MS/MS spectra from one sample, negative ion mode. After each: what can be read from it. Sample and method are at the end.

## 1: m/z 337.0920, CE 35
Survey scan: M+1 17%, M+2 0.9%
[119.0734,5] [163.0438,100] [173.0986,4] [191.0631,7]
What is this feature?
The ion is C16H17O8-. This scan alone may not settle the call. Much of the strong signal is not assigned to this ion. Retention time: 18.5 min.

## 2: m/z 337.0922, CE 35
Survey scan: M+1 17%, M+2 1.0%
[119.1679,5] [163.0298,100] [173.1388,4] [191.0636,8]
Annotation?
The ion is C16H17O8-. This scan alone may not settle the call. Much of the strong signal is not assigned to this ion. Retention time: 18.6 min.

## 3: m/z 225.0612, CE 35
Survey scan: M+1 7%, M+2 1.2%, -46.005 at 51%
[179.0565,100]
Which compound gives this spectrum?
Tentative composition C7H13O8-. This scan alone may not settle the call. Retention time: 18.3 min.
Peak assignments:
179.0565 = C6H11O6- loss of CH2O2

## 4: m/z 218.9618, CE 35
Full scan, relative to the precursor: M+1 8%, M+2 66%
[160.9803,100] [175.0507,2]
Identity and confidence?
Tentative composition C8H5Cl2O3-. Much of the strong signal is not assigned to this ion. Retention time: 18.3 min.

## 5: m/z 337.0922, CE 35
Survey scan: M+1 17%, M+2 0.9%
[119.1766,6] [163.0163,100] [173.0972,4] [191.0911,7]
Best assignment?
The ion is C16H17O8-. This scan alone may not settle the call. Much of the strong signal is not assigned to this ion. Retention time: 18.5 min.

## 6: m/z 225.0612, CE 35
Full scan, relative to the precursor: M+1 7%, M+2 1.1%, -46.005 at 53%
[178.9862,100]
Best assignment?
Tentative composition C7H13O8-. This scan alone may not settle the call. Much of the strong signal is not assigned to this ion. Retention time: 18.4 min.

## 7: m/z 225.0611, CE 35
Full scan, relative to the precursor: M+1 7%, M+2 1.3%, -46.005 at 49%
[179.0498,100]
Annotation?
Tentative composition C7H13O8-. This scan alone may not settle the call. Much of the strong signal is not assigned to this ion. Retention time: 18.3 min.

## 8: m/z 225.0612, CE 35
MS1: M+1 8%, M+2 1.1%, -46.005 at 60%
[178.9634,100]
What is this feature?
Tentative composition C7H13O8-. This scan alone may not settle the call. Much of the strong signal is not assigned to this ion. Retention time: 18.4 min.

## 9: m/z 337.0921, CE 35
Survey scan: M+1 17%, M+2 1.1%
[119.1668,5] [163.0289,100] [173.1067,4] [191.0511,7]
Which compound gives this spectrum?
The ion is C16H17O8-. This scan alone may not settle the call. Much of the strong signal is not assigned to this ion. Retention time: 18.5 min.

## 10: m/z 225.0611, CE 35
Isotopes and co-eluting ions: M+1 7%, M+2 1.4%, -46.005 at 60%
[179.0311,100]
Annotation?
Tentative composition C7H13O8-. This scan alone may not settle the call. Much of the strong signal is not assigned to this ion. Retention time: 18.2 min.

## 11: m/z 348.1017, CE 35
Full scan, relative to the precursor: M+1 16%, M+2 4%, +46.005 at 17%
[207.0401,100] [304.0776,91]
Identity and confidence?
Tentatively Ampicillin, CC1(C)SC2C(NC(=O)C(N)c3ccccc3)C(=O)N2C1C(=O)O or a related isomer (C16H19N3O4S, [M-H]-). This scan alone may not settle the call. Retention time: 18.7 min.
Possible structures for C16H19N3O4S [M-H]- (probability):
Ampicillin, CC1(C)SC2C(NC(=O)C(N)c3ccccc3)C(=O)N2C1C(=O)O 0.56
CC1(C)SC2CN(NC(=O)Cc3ccccc3)C(=O)N2C1C(=O)O 0.06
Penicillin T, CC1(C)SC2C(NC(=O)Cc3ccc(N)cc3)C(=O)N2C1C(=O)O 0.06
cephradine, CC1=C(C(=O)O)N2C(=O)C(NC(=O)C(N)C3=CCC=CC3)C2SC1 0.04
other 0.28
Peak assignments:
304.0776 = C14H14N3O3S- loss of C2H4O
207.0401 = C9H7N2O4- loss of C7H11NS

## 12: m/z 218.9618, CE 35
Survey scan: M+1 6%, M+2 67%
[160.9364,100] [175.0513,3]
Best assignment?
Tentative composition C8H5Cl2O3-. Much of the strong signal is not assigned to this ion. Retention time: 18.6 min.

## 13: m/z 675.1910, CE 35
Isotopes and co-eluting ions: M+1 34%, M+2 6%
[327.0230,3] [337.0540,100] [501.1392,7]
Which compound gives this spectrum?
Tentative composition C32H35O16-. This ion alone may not settle the call. Retention time: 18.5 min.
Peak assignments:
501.1392 = C25H25O11- loss of C7H10O5

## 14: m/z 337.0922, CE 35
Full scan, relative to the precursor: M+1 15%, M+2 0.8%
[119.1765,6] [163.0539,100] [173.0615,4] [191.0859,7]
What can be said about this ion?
Tentatively O=C(C=Cc1ccc(O)cc1)OC1CC(O)(C(=O)O)CC(O)C1O or a related isomer (C16H18O8, [M-H]-). This scan alone may not settle the call. Retention time: 18.4 min.
Possible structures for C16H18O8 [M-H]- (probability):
O=C(C=Cc1ccc(O)cc1)OC1CC(O)(C(=O)O)CC(O)C1O 0.29
other 0.71
Peak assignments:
191.0859 = C15H11- loss of CH6O8
173.0615 = C11H9O2- loss of C5H8O6
163.0539 = C13H7- loss of C3H10O8

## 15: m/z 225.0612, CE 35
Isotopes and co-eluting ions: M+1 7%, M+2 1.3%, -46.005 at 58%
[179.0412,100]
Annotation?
Tentative composition C7H13O8-. This scan alone may not settle the call. Much of the strong signal is not assigned to this ion. Retention time: 18.3 min.

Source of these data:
Listed for the study as a whole: Jatropha curcas, blank sample
MS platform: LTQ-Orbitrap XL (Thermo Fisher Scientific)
Sample metadata: dev stage: stage 3; organism: Jatropha curcas; tissue: fruit
Dataset: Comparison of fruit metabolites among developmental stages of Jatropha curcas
